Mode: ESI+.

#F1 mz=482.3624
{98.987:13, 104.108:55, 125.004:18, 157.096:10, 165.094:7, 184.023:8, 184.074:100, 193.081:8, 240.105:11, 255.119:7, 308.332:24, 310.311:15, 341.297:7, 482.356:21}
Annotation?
Ion formula probably C24H53NO6P+. A better scan would help confirm this. (p = 0.58). Elutes at 405 s.
Annotated peaks: 104.108 = C5H14NO+; 184.074 = C5H15NO4P+; 308.332 = C21H42N+; 310.311 = C20H40NO+

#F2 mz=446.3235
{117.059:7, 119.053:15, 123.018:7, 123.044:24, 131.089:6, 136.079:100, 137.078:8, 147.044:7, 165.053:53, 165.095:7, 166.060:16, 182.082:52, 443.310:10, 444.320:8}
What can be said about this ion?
Composition C27H44NO4+; not identified further. A better scan would help confirm this. Much of the strong signal is not assigned to this ion. Elutes at 415 s.

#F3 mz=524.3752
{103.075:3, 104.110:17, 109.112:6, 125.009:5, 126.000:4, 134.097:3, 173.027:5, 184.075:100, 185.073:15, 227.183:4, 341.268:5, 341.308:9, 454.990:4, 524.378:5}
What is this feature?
Composition C26H55NO7P+; not identified further. Likely class: Glycerophospholipids. A better scan would help confirm this. (p = 0.96). Elutes at 416 s.
Annotated peaks: 341.268 = C20H37O4+; 341.308 = C21H41O3+; 524.378 = precursor

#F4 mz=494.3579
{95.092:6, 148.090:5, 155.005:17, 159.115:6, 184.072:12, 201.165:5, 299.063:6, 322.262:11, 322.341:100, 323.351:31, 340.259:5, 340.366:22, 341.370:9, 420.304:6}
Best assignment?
Ion formula probably C25H53NO6P+. Elutes at 427 s.

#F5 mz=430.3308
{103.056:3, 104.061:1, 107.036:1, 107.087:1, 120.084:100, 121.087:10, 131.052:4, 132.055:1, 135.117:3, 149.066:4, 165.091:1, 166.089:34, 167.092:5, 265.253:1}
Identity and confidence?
Composition C27H44NO3+; not identified further. A better scan would help confirm this. Much of the strong signal is not assigned to this ion. Elutes at 452 s.

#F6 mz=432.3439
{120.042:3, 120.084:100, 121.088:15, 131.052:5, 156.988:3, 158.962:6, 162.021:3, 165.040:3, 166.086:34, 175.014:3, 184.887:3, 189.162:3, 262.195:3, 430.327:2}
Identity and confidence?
Ion formula probably C27H46NO3+. A better scan would help confirm this. Much of the strong signal is not assigned to this ion. Elutes at 473 s.

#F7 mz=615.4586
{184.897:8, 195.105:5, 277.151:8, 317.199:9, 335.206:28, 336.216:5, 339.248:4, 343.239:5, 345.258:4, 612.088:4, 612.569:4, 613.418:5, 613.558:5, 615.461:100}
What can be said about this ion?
Ion formula probably C36H64NaO6+. A better scan would help confirm this. Elutes at 493 s.

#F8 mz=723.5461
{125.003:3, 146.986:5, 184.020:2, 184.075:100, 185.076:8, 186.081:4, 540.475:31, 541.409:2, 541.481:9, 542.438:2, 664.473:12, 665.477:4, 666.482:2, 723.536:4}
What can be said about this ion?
Ion formula probably C39H77N2NaO6P+. Likely class: Sphingolipids. (p = 0.81). Elutes at 494 s.
Annotated peaks: 146.986 = C4H4O4P+; 664.473 = C36H68NNaO6P+ (loss of C3H9N); 723.536 = precursor

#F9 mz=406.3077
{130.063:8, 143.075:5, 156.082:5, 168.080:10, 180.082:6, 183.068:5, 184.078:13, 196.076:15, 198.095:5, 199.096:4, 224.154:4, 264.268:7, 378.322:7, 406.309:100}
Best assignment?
Tentative formulas, best first: C21H45NO4P+ (82% of fragment height). Elutes at 500 s.

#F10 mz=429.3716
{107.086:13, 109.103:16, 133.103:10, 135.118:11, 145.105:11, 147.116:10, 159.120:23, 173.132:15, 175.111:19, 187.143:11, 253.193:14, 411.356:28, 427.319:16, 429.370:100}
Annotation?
Composition C29H49O2+; not identified further. Elutes at 504 s.

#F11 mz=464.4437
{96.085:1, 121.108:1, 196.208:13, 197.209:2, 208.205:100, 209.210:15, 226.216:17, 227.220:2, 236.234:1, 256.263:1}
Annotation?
Probably Cer 30:1;O2, C30H59NO3, as [M+H-H2O]+. (p = 0.77). Elutes at 511 s.
Annotated peaks: 196.208 = C13H26N+; 208.205 = C14H26N+; 226.216 = C14H28NO+

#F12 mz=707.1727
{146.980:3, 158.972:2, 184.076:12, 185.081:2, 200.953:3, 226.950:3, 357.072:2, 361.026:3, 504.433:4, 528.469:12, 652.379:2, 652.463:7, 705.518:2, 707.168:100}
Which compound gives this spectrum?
Reads as siloxane background ion. A better scan would help confirm this. (p = 0.90). Elutes at 512 s.

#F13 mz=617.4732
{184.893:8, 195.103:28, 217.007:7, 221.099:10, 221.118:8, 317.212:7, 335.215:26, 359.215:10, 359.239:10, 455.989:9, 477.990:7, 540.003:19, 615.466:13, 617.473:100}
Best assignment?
Composition C36H66NaO6+; not identified further. A better scan would help confirm this. Elutes at 512 s.

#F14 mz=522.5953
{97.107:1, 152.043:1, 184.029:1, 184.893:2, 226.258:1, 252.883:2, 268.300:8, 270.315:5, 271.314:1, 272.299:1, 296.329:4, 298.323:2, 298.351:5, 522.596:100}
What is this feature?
Ion formula probably C36H76N+. (p = 0.80). Elutes at 515 s.
Annotated peaks: 268.300 = C18H38N+; 270.315 = C18H40N+; 296.329 = C20H42N+; 298.351 = C20H44N+; 522.596 = precursor

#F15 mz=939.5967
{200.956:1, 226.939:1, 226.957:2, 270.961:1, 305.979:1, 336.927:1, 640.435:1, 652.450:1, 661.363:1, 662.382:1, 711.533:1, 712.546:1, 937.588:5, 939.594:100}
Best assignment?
Ion formula probably C51H88O13P+. A better scan would help confirm this. Elutes at 515 s.

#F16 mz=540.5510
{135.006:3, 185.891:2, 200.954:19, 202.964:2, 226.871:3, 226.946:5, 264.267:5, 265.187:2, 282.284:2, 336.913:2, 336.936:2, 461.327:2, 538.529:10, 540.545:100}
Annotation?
Reads as inorganic or metal-containing ion. A better scan would help confirm this. (p = 0.64). Elutes at 516 s.

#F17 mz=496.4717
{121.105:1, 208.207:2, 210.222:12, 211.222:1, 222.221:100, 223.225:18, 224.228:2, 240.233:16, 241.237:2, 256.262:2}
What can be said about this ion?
Tentatively the lipid Cer 31:1;O2 (C31H61NO3, [M+H]+). (p = 0.61). Elutes at 522 s.
Annotated peaks: 210.222 = C14H28N+; 222.221 = C15H28N+; 240.233 = C15H30NO+

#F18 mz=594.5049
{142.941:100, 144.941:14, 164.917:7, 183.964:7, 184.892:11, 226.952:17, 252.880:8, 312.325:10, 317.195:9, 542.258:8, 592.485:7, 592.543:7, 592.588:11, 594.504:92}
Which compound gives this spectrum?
Ion formula probably C34H69NNaO5+. This ion alone may not settle the call. Much of the strong signal is not assigned to this ion. Elutes at 526 s.

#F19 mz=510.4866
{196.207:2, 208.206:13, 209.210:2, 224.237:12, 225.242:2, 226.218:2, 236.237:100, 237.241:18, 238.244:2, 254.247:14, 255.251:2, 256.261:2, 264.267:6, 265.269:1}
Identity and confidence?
Probably Cer 32:1;O2, C32H63NO3, as [M+H]+. (p = 0.84). Elutes at 535 s.
Annotated peaks: 208.206 = C14H26N+; 224.237 = C15H30N+; 236.237 = C16H30N+; 254.247 = C16H32NO+; 264.267 = C18H34N+

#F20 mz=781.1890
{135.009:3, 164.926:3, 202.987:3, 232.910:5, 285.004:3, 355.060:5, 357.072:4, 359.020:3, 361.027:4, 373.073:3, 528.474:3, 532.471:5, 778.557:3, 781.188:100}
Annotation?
Reads as siloxane background ion. A better scan would help confirm this. (p = 0.91). Elutes at 536 s.

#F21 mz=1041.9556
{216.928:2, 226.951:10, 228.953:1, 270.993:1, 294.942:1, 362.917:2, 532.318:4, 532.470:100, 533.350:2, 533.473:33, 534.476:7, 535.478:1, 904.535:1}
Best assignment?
Composition C64H126N2NaO6+; not identified further. This ion alone may not settle the call. Much of the strong signal is not assigned to this ion. Elutes at 537 s.

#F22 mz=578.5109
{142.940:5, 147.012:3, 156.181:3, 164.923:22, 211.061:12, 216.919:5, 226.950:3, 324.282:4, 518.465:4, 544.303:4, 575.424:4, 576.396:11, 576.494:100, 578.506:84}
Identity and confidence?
Composition C34H69NNaO4+; not identified further. This ion alone may not settle the call. Elutes at 542 s.

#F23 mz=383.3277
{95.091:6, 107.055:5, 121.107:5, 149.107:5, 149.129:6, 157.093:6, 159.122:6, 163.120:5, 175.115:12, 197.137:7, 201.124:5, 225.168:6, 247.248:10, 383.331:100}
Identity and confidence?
Ion formula probably C27H43O+. A better scan would help confirm this. Elutes at 543 s.

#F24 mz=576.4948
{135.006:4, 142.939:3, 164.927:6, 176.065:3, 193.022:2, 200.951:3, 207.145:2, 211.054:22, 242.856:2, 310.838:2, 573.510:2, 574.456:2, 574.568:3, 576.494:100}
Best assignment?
Composition C34H67NNaO4+; not identified further. This ion alone may not settle the call. Elutes at 545 s.

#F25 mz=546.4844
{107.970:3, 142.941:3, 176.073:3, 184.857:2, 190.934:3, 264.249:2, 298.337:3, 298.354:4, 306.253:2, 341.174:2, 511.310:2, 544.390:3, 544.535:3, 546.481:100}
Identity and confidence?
Ion formula probably C33H65NNaO3+. A better scan would help confirm this. Elutes at 547 s.

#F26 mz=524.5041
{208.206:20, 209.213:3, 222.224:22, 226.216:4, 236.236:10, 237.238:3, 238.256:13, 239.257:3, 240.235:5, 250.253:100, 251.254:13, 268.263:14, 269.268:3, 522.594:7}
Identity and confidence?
Likely formula C33H65NO3 ([M+H]+, ion C33H66NO3+). Likely class: Sphingolipids. (p = 0.85). Elutes at 548 s.
Annotated peaks: 208.206 = C14H26N+; 222.224 = C15H28N+; 236.236 = C16H30N+; 238.256 = C16H32N+; 240.235 = C15H30NO+; 250.253 = C17H32N+; 268.263 = C17H34NO+

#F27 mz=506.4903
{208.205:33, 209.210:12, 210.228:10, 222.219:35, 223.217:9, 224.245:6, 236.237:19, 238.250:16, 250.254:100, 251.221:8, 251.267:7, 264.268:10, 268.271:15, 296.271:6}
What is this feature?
Probably Cer 33:1;O2, C33H65NO3, as [M+H-H2O]+. (p = 0.80). Elutes at 549 s.
Annotated peaks: 208.205 = C14H26N+; 236.237 = C16H30N+; 250.254 = C17H32N+; 264.268 = C18H34N+

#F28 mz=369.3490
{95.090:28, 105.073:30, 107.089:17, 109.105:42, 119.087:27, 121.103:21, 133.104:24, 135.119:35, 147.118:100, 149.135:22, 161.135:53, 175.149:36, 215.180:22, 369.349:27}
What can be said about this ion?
[M+H-2H2O]+ of C27H48O2; a weak lead is 5beta-cholestane-3alpha,7alpha-diol, CC(C)CCCC(C)C1CCC2C3C(O)CC4CC(O)CCC4(C)C3CCC12C or something close to it. Likely class: Steroids and steroid derivatives. (p = 0.51). Elutes at 551 s.
Possible structures for C27H48O2 [M+H-2H2O]+ (probability): 5-beta-cholestan-3-beta,6-beta-diol, CC(C)CCCC(C)C1CCC2C3CC(O)C4CC(O)CCC4(C)C3CCC12C: 13%; CC(C)CCCC(C)C1CCC2C3CCC4CC(O)CC(O)C4(C)C3CCC12C: 6%; 5beta-cholestane-3alpha,7alpha-diol, CC(C)CCCC(C)C1CCC2C3C(O)CC4CC(O)CCC4(C)C3CCC12C: 5%; 5alpha-Hydroxycholesterol, CC(C)CCCC(C)C1CCC2C3CCC4(O)CC(O)CCC4(C)C3CCC12C: 5%; something else: 71%
Annotated peaks: 119.087 = C9H11+; 121.103 = C9H13+; 135.119 = C10H15+; 147.118 = C11H15+; 161.135 = C12H17+; 175.149 = C13H19+; 215.180 = C16H23+; 369.349 = precursor

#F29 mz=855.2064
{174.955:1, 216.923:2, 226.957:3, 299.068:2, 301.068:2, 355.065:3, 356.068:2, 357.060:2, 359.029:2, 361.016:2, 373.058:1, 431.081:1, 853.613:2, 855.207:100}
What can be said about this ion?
Ion formula probably C42H40NaO18+. (p = 0.54). Elutes at 556 s.

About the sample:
Source given for the study: animalia
Acquired on: maXis
Preparation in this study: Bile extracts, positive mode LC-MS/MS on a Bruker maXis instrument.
Material: bile
Method: positive mode LC-MS/MS, maXis
Title: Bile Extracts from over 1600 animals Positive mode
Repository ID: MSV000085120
